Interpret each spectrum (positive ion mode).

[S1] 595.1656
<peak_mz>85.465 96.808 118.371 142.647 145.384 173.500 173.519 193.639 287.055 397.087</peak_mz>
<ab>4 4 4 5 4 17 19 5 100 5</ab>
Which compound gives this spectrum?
Composition C27H31O15+; not identified further. A better scan would help confirm this. Retention time: 9.0 min.

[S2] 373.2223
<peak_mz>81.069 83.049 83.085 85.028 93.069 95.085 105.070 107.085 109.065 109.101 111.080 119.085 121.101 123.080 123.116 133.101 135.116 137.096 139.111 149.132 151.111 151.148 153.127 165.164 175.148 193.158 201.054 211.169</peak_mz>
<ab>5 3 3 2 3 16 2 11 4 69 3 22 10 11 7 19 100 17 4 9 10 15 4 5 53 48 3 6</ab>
<ann>"C6H9+" "" "" "" "" "C7H11+" "" "C8H11+" "C7H9O+" "C8H13+" "" "C9H11+" "C9H13+" "C8H11O+" "C9H15+" "C10H13+" "C10H15+" "C9H13O+" "" "C11H17+" "C10H15O+" "C11H19+" "C10H17O+" "C12H21+" "C13H19+" "C13H21O+" "" "C13H23O2+"</ann>
Identity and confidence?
Ion C19H33O7+, likely [M+H]+ of C19H32O7; structure open. Retention time: 9.0 min.
Structure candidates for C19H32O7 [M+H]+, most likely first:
0.12 CC1=CC(=O)CC(C)(C)C1CCC(C)OC1OC(CO)C(O)C(O)C1O
0.88 not listed

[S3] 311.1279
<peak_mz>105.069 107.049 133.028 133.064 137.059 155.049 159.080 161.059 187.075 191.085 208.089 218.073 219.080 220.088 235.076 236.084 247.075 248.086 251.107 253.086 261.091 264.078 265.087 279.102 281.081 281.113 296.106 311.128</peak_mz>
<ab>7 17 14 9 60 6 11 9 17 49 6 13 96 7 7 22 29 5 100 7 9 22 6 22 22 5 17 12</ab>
<ann>"C8H9+" "C7H7O+" "C8H5O2+" "C9H9O+" "C8H9O2+" "C11H7O+" "C11H11O+" "C10H9O2+" "C12H11O2+" "C15H11+" "" "C16H10O+•" "C16H11O+ (C3H8O3 lost)" "" "" "" "C17H11O2+ (C2H8O2 lost)" "" "" "" "C18H13O2+ (CH6O2 lost)" "" "" "" "" "" "" "C19H19O4+ (precursor)"</ann>
Best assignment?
Composition C19H19O4+; not identified further. Retention time: 9.0 min.

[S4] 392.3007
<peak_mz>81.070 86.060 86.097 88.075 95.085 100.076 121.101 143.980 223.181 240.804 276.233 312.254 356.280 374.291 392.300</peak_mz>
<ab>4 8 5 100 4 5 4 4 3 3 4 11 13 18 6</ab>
<ann>"C6H9+" "C4H8NO+" "C5H12N+" "C4H10NO+" "" "C5H10NO+" "" "" "" "" "" "" "" "" "C20H42NO6+ (precursor)"</ann>
Best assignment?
Ion C20H42NO6+, likely [M+H]+ of C20H41NO6; structure open. Retention time: 9.1 min.

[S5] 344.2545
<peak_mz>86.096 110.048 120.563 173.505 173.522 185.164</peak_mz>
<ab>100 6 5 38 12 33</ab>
<ann>"C5H12N+" "" "" "" "" "C10H21N2O+"</ann>
Identity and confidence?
Ion formula probably C17H34N3O4+. Retention time: 9.1 min.
Structure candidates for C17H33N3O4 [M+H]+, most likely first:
0.05 Ile-Val-Ile, CCC(C)C(N)C(=O)NC(C(=O)NC(C(=O)O)C(C)CC)C(C)C
0.04 Ile-Ile-Val, CCC(C)C(N)C(=O)NC(C(=O)NC(C(=O)O)C(C)C)C(C)CC
0.03 Leu-Val-Ile, CCC(C)C(NC(=O)C(NC(=O)C(N)CC(C)C)C(C)C)C(=O)O
0.03 Leu-Val-Leu, CC(C)CC(N)C(=O)NC(C(=O)NC(CC(C)C)C(=O)O)C(C)C
0.85 not listed

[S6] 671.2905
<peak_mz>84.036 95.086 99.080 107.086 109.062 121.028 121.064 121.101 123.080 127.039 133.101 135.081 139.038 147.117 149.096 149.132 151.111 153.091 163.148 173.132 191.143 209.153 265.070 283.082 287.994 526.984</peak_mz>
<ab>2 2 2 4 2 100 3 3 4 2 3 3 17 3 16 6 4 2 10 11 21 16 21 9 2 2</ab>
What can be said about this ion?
Low-mass fragments fit 173.132 C13H17+, 149.132 C11H17+, 149.096 C10H13O+, 139.038 C7H7O3+. Formula: undetermined. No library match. Retention time: 9.1 min.

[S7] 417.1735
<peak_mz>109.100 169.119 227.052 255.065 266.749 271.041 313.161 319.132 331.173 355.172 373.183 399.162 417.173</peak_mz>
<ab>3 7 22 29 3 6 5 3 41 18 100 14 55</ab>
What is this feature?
Ion C17H30NaO10+, likely [M+Na]+ of C17H30O10; structure open. Retention time: 9.1 min.

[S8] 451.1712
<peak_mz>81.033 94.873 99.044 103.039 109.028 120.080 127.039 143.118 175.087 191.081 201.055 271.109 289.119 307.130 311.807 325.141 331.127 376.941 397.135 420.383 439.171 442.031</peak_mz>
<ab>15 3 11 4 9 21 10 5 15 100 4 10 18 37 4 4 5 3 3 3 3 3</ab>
<ann>"C5H5O+" "" "C5H7O2+" "C4H7O3+" "C6H5O2+" "C8H10N+" "C6H7O3+" "C7H15N2O+" "C10H11N2O+" "C10H11N2O2+" "C12H9O3+" "" "" "" "" "" "C17H19N2O5+" "" "" "" "" ""</ann>
Best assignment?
Ion formula probably C21H27N2O9+. This ion alone may not settle the call. Retention time: 9.1 min.

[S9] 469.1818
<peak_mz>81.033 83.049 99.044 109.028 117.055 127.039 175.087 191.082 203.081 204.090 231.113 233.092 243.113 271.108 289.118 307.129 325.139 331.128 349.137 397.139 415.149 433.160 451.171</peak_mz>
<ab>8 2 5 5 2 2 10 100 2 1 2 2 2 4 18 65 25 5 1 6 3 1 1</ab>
<ann>"C5H5O+" "" "C5H7O2+" "C6H5O2+" "" "" "C10H11N2O+" "C10H11N2O2+" "" "" "" "" "" "C15H15N2O3+" "C15H17N2O4+" "C15H19N2O5+" "C15H21N2O6+" "C17H19N2O5+" "" "C21H21N2O6+ (H8O4 lost)" "" "" ""</ann>
What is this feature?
Ion formula probably C21H29N2O10+. Retention time: 9.1 min.

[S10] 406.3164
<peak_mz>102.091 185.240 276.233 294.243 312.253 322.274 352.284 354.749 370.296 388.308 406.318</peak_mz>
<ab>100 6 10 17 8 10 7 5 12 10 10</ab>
<ann>"C5H12NO+" "" "" "" "C18H34NO3+ (C3H10O3 lost)" "C20H36NO2+ (CH8O4 lost)" "C21H38NO3+ (3 H2O lost)" "" "" "" "C21H44NO6+ (precursor)"</ann>
Identity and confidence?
Ion C21H44NO6+, likely [M+H]+ of C21H43NO6; structure open. Retention time: 9.1 min.

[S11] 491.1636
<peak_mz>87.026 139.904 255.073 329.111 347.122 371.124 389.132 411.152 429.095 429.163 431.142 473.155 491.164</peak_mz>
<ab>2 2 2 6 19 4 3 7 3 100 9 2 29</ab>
<ann>"" "" "" "C15H18N2NaO5+" "" "" "" "C20H24N2NaO6+ (CH4O4 lost)" "" "C20H26N2NaO7+ (CH2O3 lost)" "C19H24N2NaO8+ (C2H4O2 lost)" "" "C21H28N2NaO10+ (precursor)"</ann>
Annotation?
Ion formula probably C21H28N2NaO10+. This ion alone may not settle the call. Retention time: 9.1 min.

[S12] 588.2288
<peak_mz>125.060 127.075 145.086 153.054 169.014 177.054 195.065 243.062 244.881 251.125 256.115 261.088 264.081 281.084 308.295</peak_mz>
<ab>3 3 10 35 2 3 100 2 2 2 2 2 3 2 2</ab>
<ann>"" "" "C7H13O3+" "C8H9O3+" "" "" "C10H11O4+" "" "" "" "" "" "" "" ""</ann>
What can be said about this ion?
Ion formula probably C26H38NO14+. Retention time: 9.2 min.

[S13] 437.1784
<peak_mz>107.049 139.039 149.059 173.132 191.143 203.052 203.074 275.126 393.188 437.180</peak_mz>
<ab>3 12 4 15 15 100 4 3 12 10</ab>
<ann>"" "C7H7O3+" "C9H9O2+" "C13H17+" "C13H19O+" "C6H12NaO6+" "" "" "C19H30NaO7+ (CO2 lost)" "C20H30NaO9+ (precursor)"</ann>
Best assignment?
Ion C20H30NaO9+, likely [M+Na]+ of C20H30O9; structure open. Retention time: 9.2 min.

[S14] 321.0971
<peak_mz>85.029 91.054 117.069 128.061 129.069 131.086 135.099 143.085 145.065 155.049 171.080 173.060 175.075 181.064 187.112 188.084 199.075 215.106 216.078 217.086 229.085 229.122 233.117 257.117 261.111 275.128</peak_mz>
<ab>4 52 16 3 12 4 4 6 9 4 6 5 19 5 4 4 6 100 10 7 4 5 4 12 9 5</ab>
<ann>"" "C7H7+" "C9H9+" "" "C10H9+" "C10H11+" "" "C11H11+" "C10H9O+" "C11H7O+" "C12H11O+" "C11H9O2+" "C11H11O2+" "C13H9O+" "C13H15O+" "" "C13H11O2+" "C14H15O2+" "" "C13H13O3+" "C14H13O3+ (C2H4O4 lost)" "" "C14H17O3+ (C2O4 lost)" "" "" ""</ann>
Best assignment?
Ion formula probably C16H17O7+. Retention time: 9.2 min.

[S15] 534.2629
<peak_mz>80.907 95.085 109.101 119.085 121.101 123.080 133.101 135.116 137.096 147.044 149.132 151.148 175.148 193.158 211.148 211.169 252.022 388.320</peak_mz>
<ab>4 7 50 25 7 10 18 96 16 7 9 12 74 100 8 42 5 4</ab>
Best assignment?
Low-mass fragments fit 151.148 C11H19+, 149.132 C11H17+, 137.096 C9H13O+, 135.116 C10H15+, 133.101 C10H13+, 123.080 C8H11O+, 121.101 C9H13+, 119.085 C9H11+, 109.101 C8H13+, 95.085 C7H11+. Ranked ion formulas (unconfirmed): C35H36NO4+ 0.11; C27H40N3O6S+ 0.09. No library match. Retention time: 9.2 min.

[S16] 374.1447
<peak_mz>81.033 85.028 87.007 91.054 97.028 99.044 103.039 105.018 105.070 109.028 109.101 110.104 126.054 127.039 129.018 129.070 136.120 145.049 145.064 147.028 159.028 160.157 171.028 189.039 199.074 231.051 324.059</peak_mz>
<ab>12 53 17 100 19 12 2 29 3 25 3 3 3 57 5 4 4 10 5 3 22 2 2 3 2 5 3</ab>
<ann>"C5H5O+" "C4H5O2+" "C3H3O3+" "C7H7+" "C5H5O2+" "C5H7O2+" "" "C3H5O4+" "" "C6H5O2+" "" "" "" "C6H7O3+" "C5H5O4+" "" "" "C6H9O4+" "C10H9O+" "" "C6H7O5+" "" "" "" "" "" ""</ann>
Identity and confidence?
[M+NH4]+ of C16H20O9; a weak lead is O=C(O)CC(=O)OCC1OC(OCc2ccccc2)C(O)C(O)C1O or something close to it. Likely class: Organooxygen compounds. Retention time: 9.2 min.
Structure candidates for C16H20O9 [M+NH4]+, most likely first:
0.56 O=C(O)CC(=O)OCC1OC(OCc2ccccc2)C(O)C(O)C1O
0.44 not listed

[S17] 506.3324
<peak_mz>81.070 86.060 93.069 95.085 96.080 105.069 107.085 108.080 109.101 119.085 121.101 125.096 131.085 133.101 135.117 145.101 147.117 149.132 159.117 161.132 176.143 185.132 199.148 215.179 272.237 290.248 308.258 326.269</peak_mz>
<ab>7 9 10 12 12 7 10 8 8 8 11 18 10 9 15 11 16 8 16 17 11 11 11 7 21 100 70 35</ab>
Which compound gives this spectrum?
Low-mass fragments fit 161.132 C12H17+, 159.117 C12H15+, 149.132 C11H17+, 145.101 C11H13+, 135.117 C10H15+, 133.101 C10H13+, 131.085 C10H11+, 125.096 C8H13O+, 121.101 C9H13+, 119.085 C9H11+, 109.101 C8H13+, 108.080 C7H10N+, 107.085 C8H11+, 105.069 C8H9+, 96.080 C6H10N+, 95.085 C7H11+, 93.069 C7H9+, 86.060 C4H8NO+, 81.070 C6H9+. Formula: undetermined. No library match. Retention time: 9.2 min.

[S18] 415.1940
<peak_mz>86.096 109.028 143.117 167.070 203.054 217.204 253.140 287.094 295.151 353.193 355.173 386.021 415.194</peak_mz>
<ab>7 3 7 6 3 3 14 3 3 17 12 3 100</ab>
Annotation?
Precursor loses C2H4O2 to 355.173, C6H10O5 to 253.140. Low-mass fragments fit 143.117 C7H15N2O+, 109.028 C6H5O2+, 86.096 C5H12N+. Possible markers: 86.096 (leucine or isoleucine immonium). Formula: undetermined. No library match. Retention time: 9.3 min.

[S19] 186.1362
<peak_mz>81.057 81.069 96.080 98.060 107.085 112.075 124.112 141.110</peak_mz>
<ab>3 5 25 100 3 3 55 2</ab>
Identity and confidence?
Low-mass fragments fit 124.112 C8H14N+. Formula: undetermined. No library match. Retention time: 9.3 min.

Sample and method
Source: Sorghum bicolor
Instrument: Orbitrap Fusion
This injection: material: root; method: HSS T3 reversed-phase LC, positive ESI, Orbitrap Fusion; strain: accession PI29
Title: Sorghum Root Metabolomics
Keywords: Sorghum, root, plant
